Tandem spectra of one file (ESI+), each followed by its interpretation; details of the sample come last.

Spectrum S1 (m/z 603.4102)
strong (>30%): 57.0706 [C4H9+] 89.0602 [C4H9O2+] 133.0860 [C6H13O3+]
medium (5-30%): 87.0446 [C4H7O2+] 121.0651 [C8H9O+] 147.0807 [C10H11O+] 149.0960 [C10H13O+] 165.0912 [C10H13O2+] 177.1126 [C8H17O4+] 233.1900 [C16H25O+] 277.2162 [C18H29O2+]
weak (<5%): 73.0653 93.0705 119.0498 119.0862 130.0867 131.0706 135.0809 163.1121 209.1179
What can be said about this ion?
Tentatively Igepal CA, CC(C)(C)CC(C)(C)c1ccc(OCCOCCOCCOCCOCCOCCOCCOCCOCCO)cc1 (C32H58O10, [M+H]+). Class: Benzene and substituted derivatives. Estimated probability 0.58. Observed at 10.0 min.
Ranked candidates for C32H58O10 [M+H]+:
  Igepal CA, CC(C)(C)CC(C)(C)c1ccc(OCCOCCOCCOCCOCCOCCOCCOCCOCCO)cc1, p=58%
  something else, p=42%

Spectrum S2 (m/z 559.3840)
strong (>30%): 57.0706 [C4H9+ (piece *C(C)(C)C)] 89.0602 [C4H9O2+ (piece *CCOCCO)] 121.0650 [C8H9O+] 133.0860 [C6H13O3+ (piece *CCOCCOCCO)]
medium (5-30%): 87.0446 [C4H7O2+] 147.0805 [C10H11O+] 149.0962 [C10H13O+] 165.0911 [C10H13O2+] 177.1120 [C8H17O4+ (piece *CCOCCOCCOCCO)] 233.1899 [C16H25O+ (piece *CCOc1ccc(C(C)(C)CC(C)(C)C)cc1)] 277.2162 [C18H29O2+ (piece *CCOCCOc1ccc(C(C)(C)CC(C)(C)C)cc1)]
weak (<5%): 91.0547 93.0704 [C7H9+] 119.0494 119.0857 131.0704 135.0805 163.1120 177.1278 209.1174
What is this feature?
Likely Anapoe-X-114, CC(C)(C)CC(C)(C)c1ccc(OCCOCCOCCOCCOCCOCCOCCOCCO)cc1 (C30H54O9, [M+H]+). Class: Benzene and substituted derivatives. Estimated probability 0.70. Observed at 10.0 min.
Ranked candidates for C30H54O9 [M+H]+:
  Anapoe-X-114, CC(C)(C)CC(C)(C)c1ccc(OCCOCCOCCOCCOCCOCCOCCOCCO)cc1, p=70%
  something else, p=30%

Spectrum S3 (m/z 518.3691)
strong (>30%): 57.0706 [C4H9+] 74.0970 89.0602 121.0650 [C8H9O+] 133.0860
medium (5-30%): 87.0446 [C4H7O2+] 93.0703 [C7H9+] 147.0805 [C10H11O+] 163.1110 165.0909 [C10H13O2+] 177.1124 209.1179 [C12H17O3+] 219.1746 [C15H23O+] 263.2014 [C17H27O2+] 518.3752 [C27H52NO8+ (precursor)]
weak (<5%): 59.0143 119.0490 149.0964 380.4692 468.3500 486.1017
Which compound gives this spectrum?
Tentative composition C27H52NO8+. This spectrum alone may not be enough to confirm it. Estimated probability 0.69. Observed at 9.8 min.

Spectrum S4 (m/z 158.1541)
strong (>30%): 102.0918 [C5H12NO+ loss of C4H8] 158.1540 [C9H20NO+ (precursor)]
medium (5-30%): 55.9352 57.0706 [C4H9+] 72.0814 [C4H10N+ loss of C5H10O] 113.0599 117.9598 128.9509 153.9563
weak (<5%): 53.0393 [C4H5+] 72.9375 76.9335 88.9686 90.9478 95.0494 100.9985 105.0448 107.9505 116.0711 119.1479 125.0026 135.9455 135.9695 141.0007 143.0826 146.9611 152.1201
Which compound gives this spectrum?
Ion C9H20NO+, likely [M+H]+ of C9H19NO; structure open. Estimated probability 0.84. Observed at 9.8 min.
Ranked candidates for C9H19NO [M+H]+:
  3-methyl-N-(2-methylpropyl)butanamide, CC(C)CNC(=O)CC(C)C, p=6%
  N-(2-methylpropyl)pentanamide, CCCCC(=O)NCC(C)C, p=6%
  N,N-dibutylformamide, CCCCN(C=O)CCCC, p=5%
  something else, p=83%

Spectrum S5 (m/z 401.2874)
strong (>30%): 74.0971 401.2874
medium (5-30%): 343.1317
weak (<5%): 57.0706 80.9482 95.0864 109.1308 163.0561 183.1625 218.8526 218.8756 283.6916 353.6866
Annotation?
Composition C20H42NaO6+; not identified further. Another ion of the same compound would help confirm this. Observed at 9.9 min.

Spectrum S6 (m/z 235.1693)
strong (>30%): 57.0705 [C4H9+ (piece *C(C)(C)C)] 179.1066 [C11H15O2+ (piece *c1cc(C=O)cc(C(C)(C)C)c1O)] 235.1690 [C15H23O2+ (precursor)]
weak (<5%): 123.0442 [C7H7O2+] 219.1379
Which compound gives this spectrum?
Likely 3,5-Ditert-butyl-4-hydroxybenzaldehyde, CC(C)(C)c1cc(C=O)cc(C(C)(C)C)c1O (C15H22O2, [M+H]+). Estimated probability 0.88. Observed at 10.0 min.
Ranked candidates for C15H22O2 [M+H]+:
  3,5-Ditert-butyl-4-hydroxybenzaldehyde, CC(C)(C)c1cc(C=O)cc(C(C)(C)C)c1O, p=88%
  3,5-Di-tert-butylsalicylaldehyde, CC(C)(C)c1cc(C=O)c(O)c(C(C)(C)C)c1, p=6%
  something else, p=6%

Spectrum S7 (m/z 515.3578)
strong (>30%): 57.0706 [C4H9+ (piece *C(C)(C)C)] 89.0602 121.0650 [C8H9O+] 133.0860
medium (5-30%): 87.0446 [C4H7O2+] 93.0704 [C7H9+] 147.0805 [C10H11O+] 165.0911 [C10H13O2+] 233.1899 [C16H25O+ (piece *CCOc1ccc(C(C)(C)CC(C)(C)C)cc1)] 277.2161 [C18H29O2+ (piece *CCOCCOc1ccc(C(C)(C)CC(C)(C)C)cc1)]
weak (<5%): 91.0547 119.0494 119.0857 135.0805 149.0961 [C10H13O+] 150.0676 163.1118 177.1122 177.1279 209.1173
Which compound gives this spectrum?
Likely CC(C)(C)CC(C)(C)c1ccc(OCCOCCOCCOCCOCCOCCOCCO)cc1 (C28H50O8, [M+H]+). Class: Benzene and substituted derivatives. Estimated probability 0.72. Observed at 10.0 min.
Ranked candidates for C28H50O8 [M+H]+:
  CC(C)(C)CC(C)(C)c1ccc(OCCOCCOCCOCCOCCOCCOCCO)cc1, p=72%
  something else, p=28%

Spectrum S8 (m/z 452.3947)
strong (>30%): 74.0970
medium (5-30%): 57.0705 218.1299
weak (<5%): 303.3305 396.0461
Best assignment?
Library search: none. No confident formula. By mass alone: 74.0970 C4H12N+, 57.0705 C4H9+. Observed at 9.9 min.

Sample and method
Source given for the study: environmental samples
Acquired on: Q Exactive HF
Preparation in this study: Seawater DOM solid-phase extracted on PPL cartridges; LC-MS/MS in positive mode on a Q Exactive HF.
Sample: method: LC-MS/MS positive mode, Q Exactive HF; extract: PPL solid-phase extraction; material: seawater dissolved organic matter; setting: incubation experiment E2
Study: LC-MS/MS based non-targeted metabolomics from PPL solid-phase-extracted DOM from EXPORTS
Keywords: DOM, LC-MS/MS
